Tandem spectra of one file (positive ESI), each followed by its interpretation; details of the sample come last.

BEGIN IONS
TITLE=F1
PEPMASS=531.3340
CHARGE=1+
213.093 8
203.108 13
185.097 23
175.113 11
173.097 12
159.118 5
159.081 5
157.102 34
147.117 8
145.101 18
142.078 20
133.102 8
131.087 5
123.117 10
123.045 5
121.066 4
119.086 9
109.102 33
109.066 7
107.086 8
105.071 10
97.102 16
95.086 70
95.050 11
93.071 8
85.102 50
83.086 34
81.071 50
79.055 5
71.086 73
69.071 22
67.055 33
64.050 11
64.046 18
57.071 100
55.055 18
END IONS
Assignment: Low-mass fragments fit 157.102 C12H13+, 147.117 C11H15+, 123.117 C9H15+, 109.102 C8H13+, 97.102 C7H13+. Retention 7.9 min.

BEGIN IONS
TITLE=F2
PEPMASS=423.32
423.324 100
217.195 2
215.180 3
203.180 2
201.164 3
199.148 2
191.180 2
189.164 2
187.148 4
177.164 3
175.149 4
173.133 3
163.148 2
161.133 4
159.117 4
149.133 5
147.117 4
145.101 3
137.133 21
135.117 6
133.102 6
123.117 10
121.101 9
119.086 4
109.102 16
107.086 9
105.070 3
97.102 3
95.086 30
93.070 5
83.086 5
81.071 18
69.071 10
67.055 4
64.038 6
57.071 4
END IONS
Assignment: Low-mass fragments fit 173.133 C13H17+, 163.148 C12H19+, 161.133 C12H17+, 149.133 C11H17+, 147.117 C11H15+, 137.133 C10H17+, 135.117 C10H15+, 123.117 C9H15+, 119.086 C9H11+, 109.102 C8H13+, 107.086 C8H11+, 105.070 C8H9+, 97.102 C7H13+, 95.086 C7H11+, 93.070 C7H9+, 83.086 C6H11+, 81.071 C6H9+, 67.055 C5H7+. Retention 7.9 min.

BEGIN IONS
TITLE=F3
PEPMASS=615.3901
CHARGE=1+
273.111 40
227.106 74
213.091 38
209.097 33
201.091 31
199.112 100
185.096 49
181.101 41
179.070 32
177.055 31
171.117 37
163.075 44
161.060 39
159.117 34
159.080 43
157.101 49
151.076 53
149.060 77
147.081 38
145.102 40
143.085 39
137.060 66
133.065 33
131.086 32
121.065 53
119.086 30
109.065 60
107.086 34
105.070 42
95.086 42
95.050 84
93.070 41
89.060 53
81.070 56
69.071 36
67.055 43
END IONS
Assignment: Low-mass fragments fit 171.117 C13H15+, 157.101 C12H13+, 143.085 C11H11+, 131.086 C10H11+, 121.065 C8H9O+, 119.086 C9H11+, 109.065 C7H9O+, 107.086 C8H11+, 105.070 C8H9+, 95.086 C7H11+, 95.050 C6H7O+, 93.070 C7H9+, 89.060 C4H9O2+, 81.070 C6H9+. Often a marker: 89.060 (polyethylene glycol unit); isomers are possible. Retention 8.0 min.

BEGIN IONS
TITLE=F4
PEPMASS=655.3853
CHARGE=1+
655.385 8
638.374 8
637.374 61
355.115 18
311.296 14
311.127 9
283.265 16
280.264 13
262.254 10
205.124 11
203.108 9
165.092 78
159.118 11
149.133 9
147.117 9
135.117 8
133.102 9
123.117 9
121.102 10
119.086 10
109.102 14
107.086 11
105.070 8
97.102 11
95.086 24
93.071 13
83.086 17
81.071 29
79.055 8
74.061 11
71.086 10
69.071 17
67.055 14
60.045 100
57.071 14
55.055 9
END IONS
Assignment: Low-mass fragments fit 165.092 C10H13O2+, 147.117 C11H15+, 135.117 C10H15+, 123.117 C9H15+, 119.086 C9H11+, 105.070 C8H9+. Retention 8.0 min.

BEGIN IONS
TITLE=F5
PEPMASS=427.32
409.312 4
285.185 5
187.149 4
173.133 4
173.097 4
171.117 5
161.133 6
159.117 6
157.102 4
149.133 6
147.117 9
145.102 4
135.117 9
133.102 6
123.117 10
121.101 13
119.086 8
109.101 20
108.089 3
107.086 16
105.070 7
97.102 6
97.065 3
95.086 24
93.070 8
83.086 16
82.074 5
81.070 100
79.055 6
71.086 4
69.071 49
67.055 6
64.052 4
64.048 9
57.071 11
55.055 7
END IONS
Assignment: Low-mass fragments fit 161.133 C12H17+, 149.133 C11H17+, 147.117 C11H15+, 135.117 C10H15+, 123.117 C9H15+, 119.086 C9H11+, 109.101 C8H13+, 107.086 C8H11+, 105.070 C8H9+, 97.102 C7H13+, 95.086 C7H11+, 93.070 C7H9+, 83.086 C6H11+, 81.070 C6H9+, 79.055 C6H7+. Retention 8.0 min.

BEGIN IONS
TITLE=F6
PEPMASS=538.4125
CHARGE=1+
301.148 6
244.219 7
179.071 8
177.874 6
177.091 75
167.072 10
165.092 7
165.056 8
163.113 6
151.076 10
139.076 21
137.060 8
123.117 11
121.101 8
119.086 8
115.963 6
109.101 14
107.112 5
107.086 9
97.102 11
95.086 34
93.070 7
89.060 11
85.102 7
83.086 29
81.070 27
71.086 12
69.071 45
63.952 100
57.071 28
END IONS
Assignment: Low-mass fragments fit 165.092 C10H13O2+, 139.076 C8H11O2+, 137.060 C8H9O2+, 123.117 C9H15+, 119.086 C9H11+, 109.101 C8H13+, 107.086 C8H11+, 97.102 C7H13+, 95.086 C7H11+, 93.070 C7H9+, 89.060 C4H9O2+, 83.086 C6H11+, 81.070 C6H9+, 71.086 C5H11+. Retention 8.1 min.

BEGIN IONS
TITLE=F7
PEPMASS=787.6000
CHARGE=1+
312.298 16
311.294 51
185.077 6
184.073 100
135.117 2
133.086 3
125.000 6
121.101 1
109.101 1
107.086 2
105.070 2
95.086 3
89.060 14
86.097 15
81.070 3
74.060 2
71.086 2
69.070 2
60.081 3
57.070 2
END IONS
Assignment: Low-mass fragments fit 89.060 C4H9O2+, 86.097 C5H12N+. Retention 8.3 min.

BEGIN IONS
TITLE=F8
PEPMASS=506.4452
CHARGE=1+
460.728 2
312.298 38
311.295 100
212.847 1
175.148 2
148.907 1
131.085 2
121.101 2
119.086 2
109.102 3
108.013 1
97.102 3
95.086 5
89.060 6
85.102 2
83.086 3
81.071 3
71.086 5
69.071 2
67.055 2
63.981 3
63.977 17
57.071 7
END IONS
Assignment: Low-mass fragments fit 95.086 C7H11+, 89.060 C4H9O2+. Retention 8.4 min.

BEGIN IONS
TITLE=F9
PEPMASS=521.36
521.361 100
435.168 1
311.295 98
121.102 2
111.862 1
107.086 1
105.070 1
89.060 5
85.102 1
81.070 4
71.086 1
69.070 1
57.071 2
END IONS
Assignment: Low-mass fragments fit 89.060 C4H9O2+. Retention 8.4 min.

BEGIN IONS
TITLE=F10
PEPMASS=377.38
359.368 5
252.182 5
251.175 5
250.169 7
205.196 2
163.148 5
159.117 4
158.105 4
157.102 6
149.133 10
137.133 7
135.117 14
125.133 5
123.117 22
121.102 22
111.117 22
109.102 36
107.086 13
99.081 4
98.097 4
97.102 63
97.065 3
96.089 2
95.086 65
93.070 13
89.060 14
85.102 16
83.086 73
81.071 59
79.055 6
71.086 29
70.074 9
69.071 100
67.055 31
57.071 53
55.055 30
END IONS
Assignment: Low-mass fragments fit 157.102 C12H13+, 149.133 C11H17+, 137.133 C10H17+, 135.117 C10H15+, 123.117 C9H15+, 111.117 C8H15+, 109.102 C8H13+, 107.086 C8H11+, 97.102 C7H13+, 95.086 C7H11+, 93.070 C7H9+, 89.060 C4H9O2+, 85.102 C6H13+, 83.086 C6H11+, 79.055 C6H7+. Retention 8.5 min.

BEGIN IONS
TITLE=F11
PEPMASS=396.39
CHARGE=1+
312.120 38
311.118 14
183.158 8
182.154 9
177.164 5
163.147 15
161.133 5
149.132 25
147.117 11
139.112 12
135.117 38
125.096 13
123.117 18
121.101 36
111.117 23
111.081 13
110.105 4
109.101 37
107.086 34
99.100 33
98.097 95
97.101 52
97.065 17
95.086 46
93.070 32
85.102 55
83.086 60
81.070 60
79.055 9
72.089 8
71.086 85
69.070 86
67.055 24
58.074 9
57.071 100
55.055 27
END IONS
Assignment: Low-mass fragments fit 149.132 C11H17+, 147.117 C11H15+, 139.112 C9H15O+, 135.117 C10H15+, 125.096 C8H13O+, 123.117 C9H15+, 111.117 C8H15+, 111.081 C7H11O+, 109.101 C8H13+, 107.086 C8H11+, 98.097 C6H12N+, 97.101 C7H13+, 97.065 C6H9O+, 95.086 C7H11+, 93.070 C7H9+, 85.102 C6H13+, 83.086 C6H11+, 81.070 C6H9+, 79.055 C6H7+, 71.086 C5H11+, 69.070 C5H9+, 67.055 C5H7+. Retention 8.6 min.

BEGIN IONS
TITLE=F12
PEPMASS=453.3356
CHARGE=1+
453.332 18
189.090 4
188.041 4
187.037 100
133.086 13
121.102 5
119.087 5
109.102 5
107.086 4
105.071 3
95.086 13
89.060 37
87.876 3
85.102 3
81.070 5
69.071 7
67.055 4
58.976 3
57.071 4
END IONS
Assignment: Low-mass fragments fit 95.086 C7H11+, 89.060 C4H9O2+, 81.070 C6H9+. Often a marker: 89.060 (polyethylene glycol unit); isomers are possible. Retention 8.6 min.

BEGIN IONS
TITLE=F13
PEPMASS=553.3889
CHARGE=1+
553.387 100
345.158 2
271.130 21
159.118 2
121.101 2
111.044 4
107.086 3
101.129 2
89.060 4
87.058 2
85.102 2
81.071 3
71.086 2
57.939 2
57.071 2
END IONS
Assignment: Low-mass fragments fit 111.044 C6H7O2+, 107.086 C8H11+, 89.060 C4H9O2+, 85.102 C6H13+, 71.086 C5H11+. Often a marker: 89.060 (polyethylene glycol unit); isomers are possible. Retention 8.6 min.

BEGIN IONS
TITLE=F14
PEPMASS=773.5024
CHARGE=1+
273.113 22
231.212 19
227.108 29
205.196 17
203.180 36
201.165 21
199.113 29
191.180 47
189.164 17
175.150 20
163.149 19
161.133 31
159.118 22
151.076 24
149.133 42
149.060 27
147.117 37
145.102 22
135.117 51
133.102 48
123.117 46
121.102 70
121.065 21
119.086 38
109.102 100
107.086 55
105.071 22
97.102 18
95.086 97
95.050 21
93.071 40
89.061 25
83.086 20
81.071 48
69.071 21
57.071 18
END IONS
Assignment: Low-mass fragments fit 163.149 C12H19+, 161.133 C12H17+, 151.076 C9H11O2+, 149.133 C11H17+, 147.117 C11H15+, 135.117 C10H15+, 123.117 C9H15+, 121.065 C8H9O+, 107.086 C8H11+. Retention 8.8 min.

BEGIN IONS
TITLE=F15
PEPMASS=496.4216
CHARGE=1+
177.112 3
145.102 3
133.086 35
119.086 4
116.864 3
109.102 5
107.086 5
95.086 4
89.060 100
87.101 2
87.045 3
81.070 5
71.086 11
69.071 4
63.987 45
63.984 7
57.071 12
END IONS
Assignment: Low-mass fragments fit 109.102 C8H13+, 107.086 C8H11+, 89.060 C4H9O2+, 81.070 C6H9+, 71.086 C5H11+. Often a marker: 89.060 (polyethylene glycol unit); isomers are possible. Retention 8.8 min.

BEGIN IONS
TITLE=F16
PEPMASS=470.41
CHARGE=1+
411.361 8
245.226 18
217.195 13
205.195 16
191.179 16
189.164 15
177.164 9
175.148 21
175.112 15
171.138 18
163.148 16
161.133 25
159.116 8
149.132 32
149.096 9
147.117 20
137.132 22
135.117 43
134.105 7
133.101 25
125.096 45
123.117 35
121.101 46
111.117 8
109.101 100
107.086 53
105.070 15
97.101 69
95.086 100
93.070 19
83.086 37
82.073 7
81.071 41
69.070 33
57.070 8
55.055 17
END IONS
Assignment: Low-mass fragments fit 171.138 C10H19O2+, 163.148 C12H19+, 161.133 C12H17+, 149.132 C11H17+, 149.096 C10H13O+, 147.117 C11H15+, 137.132 C10H17+, 135.117 C10H15+, 125.096 C8H13O+, 123.117 C9H15+, 111.117 C8H15+, 109.101 C8H13+, 107.086 C8H11+, 105.070 C8H9+, 97.101 C7H13+, 95.086 C7H11+, 93.070 C7H9+, 83.086 C6H11+, 69.070 C5H9+, 57.070 C4H9+. Retention 9.2 min.

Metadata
Source: Euphorbiaceae
Acquired on: Q-Exactive Plus
Preparation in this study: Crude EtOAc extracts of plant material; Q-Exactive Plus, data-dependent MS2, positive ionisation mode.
Setting: New Caledonia
Extract: ethyl acetate
Material: plant crude extract
Method: Q-Exactive Plus, ddMS2, positive mode
Dataset: New Caledonian Euphorbiaceae part1
Tags: euphorbiaceae, new-caledonia
